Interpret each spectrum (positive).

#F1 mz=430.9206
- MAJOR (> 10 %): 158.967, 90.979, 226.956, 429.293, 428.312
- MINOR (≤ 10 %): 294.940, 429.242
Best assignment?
Reads as salt cluster ion (C6H6O12Na7+). Estimated probability 0.84. It comes off at 11.0 min.

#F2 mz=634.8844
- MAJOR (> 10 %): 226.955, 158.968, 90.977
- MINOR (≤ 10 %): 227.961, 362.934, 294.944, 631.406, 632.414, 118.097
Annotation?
Likely inorganic or metal-containing ion. Estimated probability 0.80. It comes off at 11.2 min.

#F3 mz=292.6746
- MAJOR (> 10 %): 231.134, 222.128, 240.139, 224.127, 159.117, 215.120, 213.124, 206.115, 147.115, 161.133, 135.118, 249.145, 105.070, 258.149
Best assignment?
Unassigned. It comes off at 5.8 min.

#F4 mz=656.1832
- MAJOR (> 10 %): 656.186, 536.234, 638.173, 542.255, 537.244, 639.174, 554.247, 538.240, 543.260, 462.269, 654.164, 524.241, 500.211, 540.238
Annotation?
Precursor loses H2O to 638.173. It comes off at 4.6 min.

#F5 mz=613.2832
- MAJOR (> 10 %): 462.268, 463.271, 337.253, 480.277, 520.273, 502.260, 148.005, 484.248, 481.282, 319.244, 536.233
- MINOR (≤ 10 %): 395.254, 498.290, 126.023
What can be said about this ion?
Ion formula probably C26H49N2O10S2+. Estimated probability 0.71. It comes off at 4.6 min.
Ranked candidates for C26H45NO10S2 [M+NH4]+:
- 3-Sulfocholyltaurine, CC(CCC(=O)NCCS(=O)(=O)O)C1CCC2C3C(O)CC4CC(OS(=O)(=O)O)CCC4(C)C3CC(O)C12C 0.42
- CC(CCC(=O)NCCS(=O)(=O)O)C1CCC2C3C(OS(=O)(=O)O)CC4CC(O)CCC4(C)C3CC(O)C12C 0.06
- not listed 0.52
Peak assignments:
- 126.023: C2H8NO3S+
- 536.233: C24H42NO8S2+ (C2H7NO2 lost)

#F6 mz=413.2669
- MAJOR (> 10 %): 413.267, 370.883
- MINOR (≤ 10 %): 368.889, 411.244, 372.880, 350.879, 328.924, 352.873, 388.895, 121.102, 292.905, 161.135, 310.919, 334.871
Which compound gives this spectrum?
Composition C24H38NaO4+; not identified further. This scan alone may not settle the call. It comes off at 6.0 min.

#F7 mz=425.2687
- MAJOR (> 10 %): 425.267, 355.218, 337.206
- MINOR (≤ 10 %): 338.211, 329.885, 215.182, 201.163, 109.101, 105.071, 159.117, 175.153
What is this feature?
Composition C25H38NaO4+; not identified further. Another ion of the same compound would help confirm this. It comes off at 7.0 min.

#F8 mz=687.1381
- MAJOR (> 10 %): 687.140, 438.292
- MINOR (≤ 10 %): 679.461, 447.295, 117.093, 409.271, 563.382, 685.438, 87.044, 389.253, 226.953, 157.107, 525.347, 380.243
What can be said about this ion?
Fragments with one fitting formula: 117.093 C6H13O2+, 87.044 C4H7O2+. It comes off at 12.0 min.

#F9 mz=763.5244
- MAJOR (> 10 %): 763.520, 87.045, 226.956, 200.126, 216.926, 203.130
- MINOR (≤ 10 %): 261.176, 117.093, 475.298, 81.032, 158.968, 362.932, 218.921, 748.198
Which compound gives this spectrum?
Fragments with one fitting formula: 117.093 C6H13O2+, 87.045 C4H7O2+. It comes off at 11.1 min.

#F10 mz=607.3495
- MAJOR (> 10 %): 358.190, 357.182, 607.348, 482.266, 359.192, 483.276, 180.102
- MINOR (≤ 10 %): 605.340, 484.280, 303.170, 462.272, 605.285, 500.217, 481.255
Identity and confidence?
Ion formula probably C34H47N4O6+. Estimated probability 0.69. It comes off at 4.7 min.
Ranked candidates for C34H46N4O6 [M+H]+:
- CCC1=C(C)C(Cc2[nH]c(C=C3N=C(CC4NC(=O)C(C)C4CC)C(C)=C3CCC(=O)O)c(CCC(=O)OC)c2C)NC1=O (in silico) 0.14
- CCC1=C(C)C(Cc2[nH]c(C=C3N=C(CC4NC(=O)C(C)C4CC)C(C)=C3CCC(=O)OC)c(CCC(=O)O)c2C)NC1=O (in silico) 0.03
- not listed 0.83
Peak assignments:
- 180.102: C10H14NO2+
- 303.170: C17H23N2O3+
- 357.182: C20H25N2O4+
- 482.266: C27H36N3O5+
- 483.276: C29H39O6+
- 607.348: C34H47N4O6+ precursor

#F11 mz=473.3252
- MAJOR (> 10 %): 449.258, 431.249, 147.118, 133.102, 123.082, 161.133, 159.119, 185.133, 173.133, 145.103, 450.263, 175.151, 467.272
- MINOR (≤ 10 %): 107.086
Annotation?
Composition C29H45O5+; not identified further. This scan alone may not settle the call. Much of the strong signal is not assigned to this ion. It comes off at 5.6 min.

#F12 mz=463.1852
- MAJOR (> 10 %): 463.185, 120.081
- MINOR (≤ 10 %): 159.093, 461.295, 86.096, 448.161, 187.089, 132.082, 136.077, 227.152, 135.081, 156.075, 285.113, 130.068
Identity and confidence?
[M+Na]+ of C24H28N2O6, probably Diferuloyl putrescine, COc1cc(C=CC(=O)NCCCCNC(=O)C=Cc2ccc(O)c(OC)c2)ccc1O. Another ion of the same compound would help confirm this. Estimated probability 0.87. It comes off at 4.4 min.
Peak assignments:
- 86.096: C5H12N+
- 120.081: C8H10N+
- 132.082: C9H10N+
- 135.081: C9H11O+
- 136.077: C8H10NO+
- 159.093: C10H11N2+
- 187.089: C11H11N2O+
- 227.152: C13H20N2Na+
- 463.185: C24H28N2NaO6+ precursor

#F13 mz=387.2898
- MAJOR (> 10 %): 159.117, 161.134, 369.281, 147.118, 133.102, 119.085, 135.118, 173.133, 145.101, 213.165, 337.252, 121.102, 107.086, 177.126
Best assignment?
Likely COC(=O)CCC(C)C1CCC2C3C(O)C(O)C4CC(O)CCC4(C)C3CCC12C or a close isomer (C25H42O5, [M+H-2H2O]+). Class: Steroids and steroid derivatives. Estimated probability 0.83. It comes off at 5.8 min.
Ranked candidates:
- COC(=O)CCC(C)C1CCC2C3C(O)C(O)C4CC(O)CCC4(C)C3CCC12C as [M+H-2H2O]+ 0.23
- COC(=O)CCC(C)C1CCC2C3C(O)CC4(O)CC(O)CCC4(C)C3CCC12C as [M+H-2H2O]+ 0.08
- COC(=O)CCC(C)C1CCC2C3CC(=O)C4CC(O)CCC4(C)C3CCC12C as [M+H-H2O]+ 0.04
- not listed 0.65
Peak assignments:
- 107.086: C8H11+
- 119.085: C9H11+
- 121.102: C9H13+
- 133.102: C10H13+
- 135.118: C10H15+
- 145.101: C11H13+
- 147.118: C11H15+
- 159.117: C12H15+
- 161.134: C12H17+
- 173.133: C13H17+
- 213.165: C16H21+
- 337.252: C24H33O+ (CH6O2 lost)
- 369.281: C25H37O2+ (H2O lost)

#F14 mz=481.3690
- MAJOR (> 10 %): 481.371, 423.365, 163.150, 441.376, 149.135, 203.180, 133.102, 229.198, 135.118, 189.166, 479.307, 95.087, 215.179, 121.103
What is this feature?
C30H50NaO3+; most likely C30H50O3 as [M+Na]+. No structure assigned. Estimated probability 0.85. It comes off at 7.6 min.
Peak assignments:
- 95.087: C7H11+
- 133.102: C10H13+
- 135.118: C10H15+
- 163.150: C12H19+
- 189.166: C14H21+
- 203.180: C15H23+
- 229.198: C17H25+
- 481.371: C30H50NaO3+ precursor

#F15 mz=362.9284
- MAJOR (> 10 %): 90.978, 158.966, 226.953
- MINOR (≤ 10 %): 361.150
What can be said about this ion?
Likely inorganic or metal-containing ion. Estimated probability 0.80. It comes off at 11.8 min.

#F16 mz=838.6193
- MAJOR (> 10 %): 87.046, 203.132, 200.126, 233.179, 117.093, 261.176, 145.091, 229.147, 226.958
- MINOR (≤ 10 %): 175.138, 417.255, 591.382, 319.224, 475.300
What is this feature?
Fragments with one fitting formula: 87.046 C4H7O2+. It comes off at 10.5 min.

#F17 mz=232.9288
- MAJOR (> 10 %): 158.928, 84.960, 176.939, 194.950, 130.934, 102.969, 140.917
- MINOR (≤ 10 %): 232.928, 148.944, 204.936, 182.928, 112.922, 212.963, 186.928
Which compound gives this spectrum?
Likely inorganic or metal-containing ion. Estimated probability 0.80. It comes off at 12.3 min.

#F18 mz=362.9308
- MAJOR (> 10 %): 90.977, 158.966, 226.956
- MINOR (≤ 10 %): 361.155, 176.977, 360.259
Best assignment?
Reads as salt cluster ion (C2H9O10SNa6+). Estimated probability 0.97. It comes off at 11.2 min.

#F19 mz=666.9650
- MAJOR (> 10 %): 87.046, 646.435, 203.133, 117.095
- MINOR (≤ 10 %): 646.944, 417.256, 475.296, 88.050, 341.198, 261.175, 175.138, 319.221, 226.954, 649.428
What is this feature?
Fragments with one fitting formula: 87.046 C4H7O2+. It comes off at 9.5 min.

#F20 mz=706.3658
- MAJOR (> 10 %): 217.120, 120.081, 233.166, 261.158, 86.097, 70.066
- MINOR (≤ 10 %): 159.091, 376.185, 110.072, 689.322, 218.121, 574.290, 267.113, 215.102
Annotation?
Fragments with one fitting formula: 86.097 C5H12N+, 70.066 C4H8N+. It comes off at 4.2 min.

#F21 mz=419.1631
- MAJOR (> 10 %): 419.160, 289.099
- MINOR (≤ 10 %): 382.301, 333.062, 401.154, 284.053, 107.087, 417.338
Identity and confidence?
Tentative formulas, best first: C24H23N2O5+ (score 0.33, explains 63%). Precursor loses H2O to 401.154. Fragments with one fitting formula: 107.087 C8H11+. It comes off at 4.5 min.

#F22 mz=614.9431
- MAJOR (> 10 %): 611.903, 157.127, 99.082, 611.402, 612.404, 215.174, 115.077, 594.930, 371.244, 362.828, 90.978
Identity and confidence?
Fragments with one fitting formula: 115.077 C6H11O2+, 99.082 C6H11O+. It comes off at 9.7 min.

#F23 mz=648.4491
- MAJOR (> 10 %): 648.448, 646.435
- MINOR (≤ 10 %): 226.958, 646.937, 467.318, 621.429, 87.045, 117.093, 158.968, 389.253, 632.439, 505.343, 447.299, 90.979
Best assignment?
Fragments with one fitting formula: 117.093 C6H13O2+, 87.045 C4H7O2+. It comes off at 11.3 min.

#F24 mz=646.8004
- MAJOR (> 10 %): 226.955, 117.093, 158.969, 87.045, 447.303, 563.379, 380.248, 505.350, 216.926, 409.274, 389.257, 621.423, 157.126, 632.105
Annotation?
Fragments with one fitting formula: 117.093 C6H13O2+, 87.045 C4H7O2+. It comes off at 11.2 min.

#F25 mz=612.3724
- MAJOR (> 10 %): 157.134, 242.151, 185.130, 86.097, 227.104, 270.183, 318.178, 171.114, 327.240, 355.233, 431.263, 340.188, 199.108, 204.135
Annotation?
Fragments with one fitting formula: 86.097 C5H12N+. It comes off at 4.1 min.

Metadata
Species: Mus musculus
MS platform: maXis
Preparation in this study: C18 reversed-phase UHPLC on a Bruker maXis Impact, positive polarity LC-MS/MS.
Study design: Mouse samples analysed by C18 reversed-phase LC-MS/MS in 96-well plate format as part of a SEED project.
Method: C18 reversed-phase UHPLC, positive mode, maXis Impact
Project: SEED - select analysis files
MassIVE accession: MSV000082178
